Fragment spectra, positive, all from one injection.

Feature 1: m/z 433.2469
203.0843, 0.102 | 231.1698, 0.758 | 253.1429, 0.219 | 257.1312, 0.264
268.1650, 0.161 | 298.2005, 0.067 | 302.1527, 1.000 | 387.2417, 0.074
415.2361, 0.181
Losses from the precursor: H2O to 415.2361. Candidate ion formulas, none certain: C27H33N2O3+, score 0.47. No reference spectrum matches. Elutes at 5.7 min.

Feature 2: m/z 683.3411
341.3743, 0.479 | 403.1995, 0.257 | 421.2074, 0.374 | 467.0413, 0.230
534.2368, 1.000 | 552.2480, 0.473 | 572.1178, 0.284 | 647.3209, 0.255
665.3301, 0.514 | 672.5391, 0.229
Losses from the precursor: H2O to 665.3301, 2 H2O to 647.3209. No confident formula. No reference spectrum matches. Elutes at 5.9 min.

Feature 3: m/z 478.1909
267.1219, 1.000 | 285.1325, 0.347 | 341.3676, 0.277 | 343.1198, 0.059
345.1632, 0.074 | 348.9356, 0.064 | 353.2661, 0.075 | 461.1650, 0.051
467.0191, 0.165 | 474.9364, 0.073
C20H32NO12+; most likely C20H28O12 as [M+NH4]+. No structure assigned. Estimated probability 0.72. Elutes at 5.9 min.
Peaks:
  m/z 461.1650 C20H29O12+ loss of NH3
  m/z 285.1325 C14H21O6+
  m/z 267.1219 C14H19O5+

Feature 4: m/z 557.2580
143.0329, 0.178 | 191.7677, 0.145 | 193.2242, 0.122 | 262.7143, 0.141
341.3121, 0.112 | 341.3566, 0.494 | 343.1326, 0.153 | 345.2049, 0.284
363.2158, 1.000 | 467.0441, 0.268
Tentative composition C27H41O12+. Some main peaks are unassigned, so the spectrum may be mixed. Elutes at 6.0 min.

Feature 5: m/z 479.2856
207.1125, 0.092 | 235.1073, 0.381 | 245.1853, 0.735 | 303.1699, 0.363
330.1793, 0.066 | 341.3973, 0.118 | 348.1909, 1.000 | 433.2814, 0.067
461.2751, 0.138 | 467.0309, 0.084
C24H39N4O6+; most likely C24H38N4O6 as [M+H]+. No structure assigned. Estimated probability 0.76. Elutes at 6.2 min.
Peaks:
  m/z 461.2751 C24H37N4O5+ loss of H2O
  m/z 433.2814 C23H37N4O4+ loss of CH2O2
  m/z 348.1909 C18H26N3O4+
  m/z 330.1793 C18H24N3O3+
  m/z 303.1699 C17H23N2O3+
  m/z 245.1853 C12H25N2O3+
  m/z 235.1073 C12H15N2O3+
  m/z 207.1125 C11H15N2O2+

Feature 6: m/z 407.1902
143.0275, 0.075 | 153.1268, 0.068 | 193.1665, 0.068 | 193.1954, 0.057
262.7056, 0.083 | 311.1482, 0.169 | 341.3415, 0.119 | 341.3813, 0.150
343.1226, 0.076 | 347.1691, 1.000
Tentative composition C18H31O10+. This ion alone may not settle the call. Estimated probability 0.63. Elutes at 6.5 min.
Peaks:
  m/z 347.1691 C16H27O8+ loss of C2H4O2
  m/z 311.1482 C16H23O6+ loss of C2H8O4
  m/z 193.1954 C14H25+
  m/z 153.1268 C10H17O+

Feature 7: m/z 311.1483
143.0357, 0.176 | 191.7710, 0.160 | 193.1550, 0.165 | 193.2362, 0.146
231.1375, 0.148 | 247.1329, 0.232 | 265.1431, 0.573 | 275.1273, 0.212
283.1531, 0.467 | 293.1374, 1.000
C16H23O6+; most likely C16H22O6 as [M+H]+. No structure assigned. Estimated probability 0.75. Elutes at 6.7 min.
Peaks:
  m/z 293.1374 C16H21O5+ loss of H2O
  m/z 283.1531 C15H23O5+ loss of CO
  m/z 275.1273 C16H19O4+ loss of 2 H2O
  m/z 265.1431 C15H21O4+ loss of CH2O2
  m/z 247.1329 C15H19O3+ loss of CH2O2 + H2O
  m/z 231.1375 C15H19O2+ loss of CH4O4

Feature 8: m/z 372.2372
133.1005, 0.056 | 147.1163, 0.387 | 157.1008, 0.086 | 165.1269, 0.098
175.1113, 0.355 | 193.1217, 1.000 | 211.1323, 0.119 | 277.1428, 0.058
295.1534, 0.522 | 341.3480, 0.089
Tentative composition C19H34NO6+. Estimated probability 0.59. Elutes at 6.7 min.
Peaks:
  m/z 295.1534 C16H23O5+ loss of C3H11NO
  m/z 277.1428 C16H21O4+ loss of C3H13NO2
  m/z 211.1323 C12H19O3+
  m/z 193.1217 C12H17O2+
  m/z 175.1113 C12H15O+
  m/z 165.1269 C11H17O+
  m/z 157.1008 C12H13+
  m/z 147.1163 C11H15+
  m/z 133.1005 C10H13+

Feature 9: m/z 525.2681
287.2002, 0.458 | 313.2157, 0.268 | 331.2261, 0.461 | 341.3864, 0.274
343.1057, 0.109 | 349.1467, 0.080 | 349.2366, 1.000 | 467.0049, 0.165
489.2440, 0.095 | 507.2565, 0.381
C27H41O10+; most likely C27H40O10 as [M+H]+. No structure assigned. Estimated probability 0.81. Elutes at 7.0 min.
Peaks:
  m/z 507.2565 C27H39O9+ loss of H2O
  m/z 349.2366 C21H33O4+
  m/z 331.2261 C21H31O3+
  m/z 313.2157 C21H29O2+
  m/z 287.2002 C19H27O2+
Possible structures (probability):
  CC12CC(=O)C3C(CCC4CC(O)CCC43C)C1CCC2C(=O)COC1OC(C(=O)O)C(O)C(O)C1O as [M+H]+ (0.37)
  Cortolone-3-glucuronide, CC12CC(OC3OC(C(=O)O)C(O)C(O)C3O)CCC1CCC1C2C(=O)CC2(C)C1CCC2(O)C(O)CO as [M+H-H2O]+ (0.08)
  none of these (0.55)

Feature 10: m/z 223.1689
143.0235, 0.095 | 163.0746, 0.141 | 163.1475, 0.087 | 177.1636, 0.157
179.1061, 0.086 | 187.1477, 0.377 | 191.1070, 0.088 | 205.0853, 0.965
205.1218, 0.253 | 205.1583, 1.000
C14H23O2+; most likely C14H22O2 as [M+H]+. No structure assigned. Estimated probability 0.72. Elutes at 7.2 min.
Peaks:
  m/z 205.1583 C14H21O+ loss of H2O
  m/z 187.1477 C14H19+ loss of 2 H2O
  m/z 179.1061 C11H15O2+ loss of C3H8
  m/z 177.1636 C13H21+ loss of CH2O2
  m/z 163.1475 C12H19+ loss of C2H4O2

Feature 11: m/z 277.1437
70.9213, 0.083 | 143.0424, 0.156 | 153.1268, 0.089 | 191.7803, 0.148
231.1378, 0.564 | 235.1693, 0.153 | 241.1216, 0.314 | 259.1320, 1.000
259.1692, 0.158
Tentative composition C16H21O4+. Estimated probability 0.84. Elutes at 7.4 min.
Peaks:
  m/z 259.1320 C16H19O3+ loss of H2O
  m/z 241.1216 C16H17O2+ loss of 2 H2O
  m/z 231.1378 C15H19O2+ loss of CH2O2
  m/z 153.1268 C10H17O+

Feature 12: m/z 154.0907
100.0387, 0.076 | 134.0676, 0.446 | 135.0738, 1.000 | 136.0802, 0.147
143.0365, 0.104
Losses from the precursor: H2O to 136.0802. No confident formula. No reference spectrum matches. Elutes at 7.8 min.

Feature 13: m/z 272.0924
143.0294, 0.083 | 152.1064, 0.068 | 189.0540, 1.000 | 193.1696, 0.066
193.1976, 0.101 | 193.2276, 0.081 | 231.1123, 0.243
Candidate ion formulas, none certain: C15H14NO4+, score 0.17. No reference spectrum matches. Elutes at 7.9 min.

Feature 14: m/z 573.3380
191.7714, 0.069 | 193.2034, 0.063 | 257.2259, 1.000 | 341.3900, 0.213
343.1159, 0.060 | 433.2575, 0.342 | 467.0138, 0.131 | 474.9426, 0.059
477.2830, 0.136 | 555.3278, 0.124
Losses from the precursor: H2O to 555.3278. Candidate ion formulas, none certain: C28H49N2O10+, score 0.76. Top candidate: [M+H]+ of C28H48N2O10. Under C28H49N2O10+: fragment formulas: 555.3278 C28H47N2O9+, 477.2830 C27H41O7+, 433.2575 C25H37O6+, 257.2259 C19H29+. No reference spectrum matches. Elutes at 8.5 min.

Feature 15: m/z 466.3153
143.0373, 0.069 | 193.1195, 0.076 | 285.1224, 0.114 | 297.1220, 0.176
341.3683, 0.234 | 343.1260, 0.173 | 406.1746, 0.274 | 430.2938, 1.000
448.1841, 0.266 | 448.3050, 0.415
C26H44NO6+; most likely C26H43NO6 as [M+H]+. No structure assigned. Estimated probability 0.79. Elutes at 8.5 min.
Peaks:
  m/z 448.3050 C26H42NO5+ loss of H2O
  m/z 430.2938 C26H40NO4+ loss of 2 H2O

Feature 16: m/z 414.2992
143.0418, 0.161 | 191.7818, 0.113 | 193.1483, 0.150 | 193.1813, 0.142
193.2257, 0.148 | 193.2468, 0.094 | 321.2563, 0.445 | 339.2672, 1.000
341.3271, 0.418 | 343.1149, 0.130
Tentative composition C26H40NO3+. Estimated probability 0.81. Elutes at 8.6 min.
Peaks:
  m/z 339.2672 C24H35O+ loss of C2H5NO2
  m/z 321.2563 C24H33+ loss of C2H7NO3
Possible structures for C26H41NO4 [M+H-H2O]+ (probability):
  CC(CCC(=O)NCC(=O)O)C1CCC2C3CC=C4CC(O)CCC4(C)C3CCC12C (0.30)
  CC(CCC(=O)NCC(=O)O)C1CCC2C3CCC4CC(=O)CCC4(C)C3CCC12C (in silico) (0.04)
  none of these (0.66)

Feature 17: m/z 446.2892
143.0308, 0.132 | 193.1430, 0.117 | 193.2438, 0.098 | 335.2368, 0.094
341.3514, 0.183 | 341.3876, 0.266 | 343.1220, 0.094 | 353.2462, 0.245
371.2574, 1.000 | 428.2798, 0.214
C26H40NO5+; most likely C26H39NO5 as [M+H]+. No structure assigned. Estimated probability 0.79. Elutes at 8.9 min.
Peaks:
  m/z 428.2798 C26H38NO4+ loss of H2O
  m/z 371.2574 C24H35O3+ loss of C2H5NO2
  m/z 353.2462 C24H33O2+ loss of C2H7NO3
  m/z 335.2368 C24H31O+
  m/z 193.1430 C9H21O4+

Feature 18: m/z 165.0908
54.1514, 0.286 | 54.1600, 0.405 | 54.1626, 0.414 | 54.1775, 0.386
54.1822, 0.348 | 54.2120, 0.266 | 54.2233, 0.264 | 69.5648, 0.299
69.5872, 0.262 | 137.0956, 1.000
C10H13O2+; most likely C10H12O2 as [M+H]+. No structure assigned. Some main peaks are unassigned, so the spectrum may be mixed. Elutes at 9.9 min.

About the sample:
Source: Homo sapiens
Mass spectrometer: LTQ Orbitrap
Method: positive ionization, DDA, LTQ Orbitrap
Time: 48 h
Treatment: bilberry (Vaccinium myrtillus) supplement
Material: urine
Data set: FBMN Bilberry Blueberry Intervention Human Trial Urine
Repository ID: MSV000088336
